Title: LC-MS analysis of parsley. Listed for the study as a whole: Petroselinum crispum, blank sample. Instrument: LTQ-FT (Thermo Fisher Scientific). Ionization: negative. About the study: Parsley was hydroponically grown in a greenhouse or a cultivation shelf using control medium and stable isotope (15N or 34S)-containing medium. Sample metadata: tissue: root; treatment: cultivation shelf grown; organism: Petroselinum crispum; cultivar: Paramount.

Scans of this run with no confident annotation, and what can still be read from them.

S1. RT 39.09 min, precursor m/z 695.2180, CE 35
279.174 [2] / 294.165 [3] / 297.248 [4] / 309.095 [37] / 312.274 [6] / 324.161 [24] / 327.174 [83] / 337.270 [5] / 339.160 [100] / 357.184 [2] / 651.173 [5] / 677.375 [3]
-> Composition C32H39O17-; not identified further. A better scan would help confirm this. The spectrum may be mixed.

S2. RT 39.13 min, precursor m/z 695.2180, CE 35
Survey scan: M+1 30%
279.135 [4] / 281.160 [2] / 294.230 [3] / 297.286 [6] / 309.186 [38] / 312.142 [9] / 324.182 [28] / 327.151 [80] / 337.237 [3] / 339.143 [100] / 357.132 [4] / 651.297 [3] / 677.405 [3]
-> Composition C32H39O17-; not identified further. A better scan would help confirm this.

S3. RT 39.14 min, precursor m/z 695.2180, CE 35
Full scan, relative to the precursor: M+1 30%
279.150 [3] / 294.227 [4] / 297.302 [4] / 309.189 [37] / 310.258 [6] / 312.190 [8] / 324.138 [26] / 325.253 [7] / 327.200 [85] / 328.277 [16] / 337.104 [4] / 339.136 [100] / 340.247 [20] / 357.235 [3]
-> Composition C32H39O17-; not identified further. A better scan would help confirm this.

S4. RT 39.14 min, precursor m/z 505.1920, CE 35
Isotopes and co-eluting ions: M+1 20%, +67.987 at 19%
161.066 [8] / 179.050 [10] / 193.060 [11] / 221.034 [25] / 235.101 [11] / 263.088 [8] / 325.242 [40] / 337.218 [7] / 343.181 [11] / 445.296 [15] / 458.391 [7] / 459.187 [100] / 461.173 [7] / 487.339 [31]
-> Ion formula probably C22H33O13-. A better scan would help confirm this.

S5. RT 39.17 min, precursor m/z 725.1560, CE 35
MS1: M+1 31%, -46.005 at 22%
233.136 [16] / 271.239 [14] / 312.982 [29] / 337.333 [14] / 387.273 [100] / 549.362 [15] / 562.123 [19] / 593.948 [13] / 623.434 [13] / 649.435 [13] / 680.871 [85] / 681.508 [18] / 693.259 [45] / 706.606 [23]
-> Ion formula probably C31H33O20-. A better scan would help confirm this. Some main peaks are unassigned, so the spectrum may be mixed.

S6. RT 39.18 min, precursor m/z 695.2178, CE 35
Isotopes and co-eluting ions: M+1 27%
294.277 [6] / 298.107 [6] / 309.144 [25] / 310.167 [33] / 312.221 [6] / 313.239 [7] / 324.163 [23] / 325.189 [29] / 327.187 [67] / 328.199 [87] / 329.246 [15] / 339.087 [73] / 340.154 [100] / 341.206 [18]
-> Composition C32H39O17-; not identified further. A better scan would help confirm this. Some main peaks are unassigned, so the spectrum may be mixed.

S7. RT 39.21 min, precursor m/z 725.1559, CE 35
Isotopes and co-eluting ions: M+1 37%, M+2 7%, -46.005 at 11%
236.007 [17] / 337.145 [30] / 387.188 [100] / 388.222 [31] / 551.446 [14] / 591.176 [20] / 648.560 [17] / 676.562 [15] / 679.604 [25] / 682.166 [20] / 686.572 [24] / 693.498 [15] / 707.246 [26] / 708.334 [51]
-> Ion formula probably C31H33O20-. A better scan would help confirm this. Some main peaks are unassigned, so the spectrum may be mixed.

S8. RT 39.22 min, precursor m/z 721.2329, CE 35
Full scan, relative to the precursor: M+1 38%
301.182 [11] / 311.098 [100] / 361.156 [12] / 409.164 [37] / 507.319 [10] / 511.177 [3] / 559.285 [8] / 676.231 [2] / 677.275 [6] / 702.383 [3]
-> Ion formula probably C34H41O17-.
Annotated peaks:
  301.182 C19H25O3-
  311.098 C11H19O10-
  409.164 C24H25O6-

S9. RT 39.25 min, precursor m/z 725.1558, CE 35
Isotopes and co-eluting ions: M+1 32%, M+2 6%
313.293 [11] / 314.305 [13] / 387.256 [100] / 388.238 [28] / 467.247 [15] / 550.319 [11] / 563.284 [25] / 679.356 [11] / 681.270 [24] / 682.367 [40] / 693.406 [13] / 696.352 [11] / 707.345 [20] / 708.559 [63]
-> Ion formula probably C31H33O20-. A better scan would help confirm this. Some main peaks are unassigned, so the spectrum may be mixed.

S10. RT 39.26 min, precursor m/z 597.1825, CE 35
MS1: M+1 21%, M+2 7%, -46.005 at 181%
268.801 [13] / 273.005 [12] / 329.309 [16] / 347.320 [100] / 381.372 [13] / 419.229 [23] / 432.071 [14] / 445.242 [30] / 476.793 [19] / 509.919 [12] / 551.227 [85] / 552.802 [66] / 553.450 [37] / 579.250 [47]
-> Ion formula probably C27H33O15-. Another ion of the same compound would help confirm this. Some main peaks are unassigned, so the spectrum may be mixed.

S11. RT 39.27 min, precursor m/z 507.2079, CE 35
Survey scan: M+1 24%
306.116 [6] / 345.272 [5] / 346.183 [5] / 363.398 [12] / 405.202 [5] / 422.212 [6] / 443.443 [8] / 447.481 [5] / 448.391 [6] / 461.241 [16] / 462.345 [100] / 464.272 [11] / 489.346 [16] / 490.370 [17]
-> Ion formula probably C22H35O13-. A better scan would help confirm this. Some main peaks are unassigned, so the spectrum may be mixed.

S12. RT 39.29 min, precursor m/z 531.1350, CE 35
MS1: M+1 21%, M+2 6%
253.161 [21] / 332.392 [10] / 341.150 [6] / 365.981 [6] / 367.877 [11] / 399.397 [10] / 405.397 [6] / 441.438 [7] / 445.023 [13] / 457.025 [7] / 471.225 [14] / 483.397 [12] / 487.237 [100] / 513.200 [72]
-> Ion formula probably C22H27O15-. A better scan would help confirm this. Some main peaks are unassigned, so the spectrum may be mixed.

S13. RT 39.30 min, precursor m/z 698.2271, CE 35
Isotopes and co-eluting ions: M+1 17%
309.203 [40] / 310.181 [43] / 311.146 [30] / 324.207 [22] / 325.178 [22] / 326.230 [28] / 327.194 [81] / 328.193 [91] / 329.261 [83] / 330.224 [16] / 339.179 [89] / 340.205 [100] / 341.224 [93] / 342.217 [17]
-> No formula scored well. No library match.

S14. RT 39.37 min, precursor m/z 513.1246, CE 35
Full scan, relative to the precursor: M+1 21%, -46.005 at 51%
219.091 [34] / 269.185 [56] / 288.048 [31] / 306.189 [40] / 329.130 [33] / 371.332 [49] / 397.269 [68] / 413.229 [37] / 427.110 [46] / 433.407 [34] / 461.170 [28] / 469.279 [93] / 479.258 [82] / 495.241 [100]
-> Ion formula probably C22H25O14-. Another ion of the same compound would help confirm this. Some main peaks are unassigned, so the spectrum may be mixed.

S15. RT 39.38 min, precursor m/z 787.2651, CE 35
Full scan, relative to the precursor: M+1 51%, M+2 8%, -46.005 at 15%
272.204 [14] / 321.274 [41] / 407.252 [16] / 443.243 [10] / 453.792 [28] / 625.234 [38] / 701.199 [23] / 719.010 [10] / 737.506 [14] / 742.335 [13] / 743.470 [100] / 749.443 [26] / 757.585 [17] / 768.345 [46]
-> Ion formula probably C35H47O20-. A better scan would help confirm this. Some main peaks are unassigned, so the spectrum may be mixed.
